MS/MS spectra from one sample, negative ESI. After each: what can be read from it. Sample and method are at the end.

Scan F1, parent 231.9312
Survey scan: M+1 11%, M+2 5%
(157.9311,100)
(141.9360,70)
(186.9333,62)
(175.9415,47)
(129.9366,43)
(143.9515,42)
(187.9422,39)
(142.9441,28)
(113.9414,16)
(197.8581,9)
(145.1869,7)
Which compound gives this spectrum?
Likely inorganic or metal-containing ion. Elutes at 5.7 min. Energy setting: 30.

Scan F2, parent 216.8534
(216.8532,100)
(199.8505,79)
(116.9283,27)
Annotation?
Likely inorganic or metal-containing ion. Elutes at 5.7 min. Energy setting: 30.

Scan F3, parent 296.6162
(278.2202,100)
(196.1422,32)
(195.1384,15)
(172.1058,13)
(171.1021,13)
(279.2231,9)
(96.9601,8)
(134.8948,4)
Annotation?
Likely inorganic or metal-containing ion. This scan alone may not settle the call. The spectrum may be mixed. Elutes at 5.7 min. Energy setting: 30.

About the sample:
Organism: Mus musculus
Instrument: Thermo Orbitrap Exploris 120
Sample metadata: treatment: sodium fluoride (gavage); material: ileal contents; dose: 24 mg/kg; extract: 80% methanol-water; time: 8 weeks; strain: C57BL/6J
Title: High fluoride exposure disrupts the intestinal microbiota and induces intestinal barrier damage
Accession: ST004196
